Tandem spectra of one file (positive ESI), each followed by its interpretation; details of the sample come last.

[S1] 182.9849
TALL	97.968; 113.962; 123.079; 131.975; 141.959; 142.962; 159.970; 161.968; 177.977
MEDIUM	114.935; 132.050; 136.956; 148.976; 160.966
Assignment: Likely inorganic or metal-containing ion. It comes off at 57 s.

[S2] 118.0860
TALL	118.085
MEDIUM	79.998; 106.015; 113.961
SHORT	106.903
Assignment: Ion formula probably C5H12NO2+. It comes off at 58 s.

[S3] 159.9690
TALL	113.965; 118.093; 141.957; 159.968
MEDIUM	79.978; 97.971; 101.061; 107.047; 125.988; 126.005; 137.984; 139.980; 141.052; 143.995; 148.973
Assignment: Ion formula probably C4H2NO4S+. A better scan would help confirm this. Some main peaks are unassigned, so the spectrum may be mixed. It comes off at 59 s.

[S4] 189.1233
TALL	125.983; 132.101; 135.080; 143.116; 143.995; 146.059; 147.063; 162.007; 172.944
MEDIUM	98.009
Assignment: Ion C8H17N2O3+, likely [M+H]+ of C8H16N2O3; structure open. Some main peaks are unassigned, so the spectrum may be mixed. It comes off at 60 s.

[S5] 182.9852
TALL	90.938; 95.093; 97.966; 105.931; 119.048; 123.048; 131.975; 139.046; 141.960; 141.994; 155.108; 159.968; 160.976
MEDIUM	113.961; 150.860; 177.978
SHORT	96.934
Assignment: Likely inorganic or metal-containing ion. A better scan would help confirm this. It comes off at 60 s.

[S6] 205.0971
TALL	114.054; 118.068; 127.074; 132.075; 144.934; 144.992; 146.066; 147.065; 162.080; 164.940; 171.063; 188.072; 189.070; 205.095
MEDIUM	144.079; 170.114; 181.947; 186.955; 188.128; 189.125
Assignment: Ion C11H13N2O2+, likely [M+H]+ of C11H12N2O2; structure open. Some main peaks are unassigned, so the spectrum may be mixed. It comes off at 61 s.

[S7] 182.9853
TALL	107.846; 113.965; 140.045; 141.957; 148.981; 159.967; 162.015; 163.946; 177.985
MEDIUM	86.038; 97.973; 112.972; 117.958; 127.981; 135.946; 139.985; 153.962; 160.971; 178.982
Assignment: Likely inorganic or metal-containing ion. A better scan would help confirm this. It comes off at 61 s.

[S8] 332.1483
TALL	149.060 [C9H9O2+ (piece *CCOC(=O)c1ccccc1)]
MEDIUM	105.032 [C7H5O+ benzoyl]; 135.004; 144.081; 150.067; 225.981; 233.119; 258.973; 271.131 [C17H19O3+ (loss of CH3NO2)]; 274.154; 285.177; 295.218; 305.015; 314.108; 330.231
SHORT	304.817
Assignment: Likely Diethylene glycol dibenzoate, O=C(OCCOCCOC(=O)c1ccccc1)c1ccccc1 (C18H18O5, [M+NH4]+). A better scan would help confirm this. It comes off at 65 s.
Chance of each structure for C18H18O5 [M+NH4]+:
Diethylene glycol dibenzoate, O=C(OCCOCCOC(=O)c1ccccc1)c1ccccc1 (72%)
not listed (28%)

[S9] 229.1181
TALL	118.086 [C5H12NO2+]; 183.112 [C9H15N2O2+ (loss of CH2O2)]; 229.118 [precursor]
MEDIUM	84.043 [C4H6NO+]; 116.070 [C5H10NO2+]; 119.090; 155.122; 160.963; 184.122; 193.159; 195.098; 199.973; 211.107 [C10H15N2O3+ (loss of H2O)]; 211.142
SHORT	157.175
Assignment: Tentatively Pyroglutamylvaline, CC(C)C(NC(=O)C1CCC(=O)N1)C(=O)O or a related isomer (C10H16N2O4, [M+H]+). It comes off at 71 s.
Chance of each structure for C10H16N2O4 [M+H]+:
Pyroglutamylvaline, CC(C)C(NC(=O)C1CCC(=O)N1)C(=O)O (57%)
not listed (43%)

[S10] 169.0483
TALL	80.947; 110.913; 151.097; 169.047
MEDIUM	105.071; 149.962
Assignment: Ion formula probably C6H10NaO4+. Another ion of the same compound would help confirm this. Some main peaks are unassigned, so the spectrum may be mixed. It comes off at 78 s.

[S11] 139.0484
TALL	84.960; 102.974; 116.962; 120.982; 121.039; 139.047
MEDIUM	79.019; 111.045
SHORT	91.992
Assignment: Likely inorganic or metal-containing ion. A better scan would help confirm this. It comes off at 81 s.

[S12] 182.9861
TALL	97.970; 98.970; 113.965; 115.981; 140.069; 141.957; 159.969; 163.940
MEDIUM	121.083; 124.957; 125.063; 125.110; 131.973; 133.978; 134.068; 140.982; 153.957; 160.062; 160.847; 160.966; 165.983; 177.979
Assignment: Likely inorganic or metal-containing ion. A better scan would help confirm this. It comes off at 94 s.

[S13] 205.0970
TALL	144.081 [C10H10N+ (loss of CH3NO2)]; 188.070 [C11H10NO2+ (loss of NH3)]
MEDIUM	93.107; 117.057; 130.063; 132.087; 146.060 [C9H8NO+ (loss of C2H5NO)]; 159.964; 162.997; 170.052; 180.016; 187.096; 187.131; 187.844; 189.089; 200.981; 203.046
SHORT	189.234
Assignment: Tentatively 2-(1H-indol-3-ylmethylamino)acetic acid, O=C(O)CNCc1c[nH]c2ccccc12 (C11H12N2O2, [M+H]+). It comes off at 99 s.
Chance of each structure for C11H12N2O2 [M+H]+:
2-(1H-indol-3-ylmethylamino)acetic acid, O=C(O)CNCc1c[nH]c2ccccc12 (57%)
Tryptophan, NC(Cc1c[nH]c2ccccc12)C(=O)O (9%)
not listed (34%)

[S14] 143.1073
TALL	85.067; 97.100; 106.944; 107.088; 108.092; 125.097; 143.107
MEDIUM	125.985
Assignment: Ion C8H15O2+, likely [M+H]+ of C8H14O2; structure open. It comes off at 101 s.

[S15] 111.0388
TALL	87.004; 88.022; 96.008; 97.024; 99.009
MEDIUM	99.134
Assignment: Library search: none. No formula scored well. It comes off at 103 s.

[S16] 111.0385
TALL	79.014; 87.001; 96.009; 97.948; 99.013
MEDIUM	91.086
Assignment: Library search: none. No formula scored well. It comes off at 107 s.

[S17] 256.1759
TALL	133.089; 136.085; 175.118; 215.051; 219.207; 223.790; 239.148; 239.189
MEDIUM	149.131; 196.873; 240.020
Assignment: The ion is C10H26NO6+. A better scan would help confirm this. Some main peaks are unassigned, so the spectrum may be mixed. It comes off at 109 s.

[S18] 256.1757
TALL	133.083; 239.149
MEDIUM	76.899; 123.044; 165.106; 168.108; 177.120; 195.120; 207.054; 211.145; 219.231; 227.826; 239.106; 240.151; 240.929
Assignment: The ion is C10H26NO6+. A better scan would help confirm this. Some main peaks are unassigned, so the spectrum may be mixed. It comes off at 115 s.

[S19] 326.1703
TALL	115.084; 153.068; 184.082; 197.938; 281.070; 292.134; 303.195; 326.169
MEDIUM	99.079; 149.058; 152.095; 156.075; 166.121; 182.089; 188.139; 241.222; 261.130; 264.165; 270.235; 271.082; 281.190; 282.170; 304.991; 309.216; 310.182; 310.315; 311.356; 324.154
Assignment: Ion formula probably C15H24N3O5+. A better scan would help confirm this. Some main peaks are unassigned, so the spectrum may be mixed. It comes off at 123 s.

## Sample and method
Organism: Homo sapiens
Acquired on: maXis
Treatment: personal products resumed
Clinical group: healthy
Material: skin swab, Arm
Time: week 9
Method: C18 positive ESI, maXis Q-TOF
Title: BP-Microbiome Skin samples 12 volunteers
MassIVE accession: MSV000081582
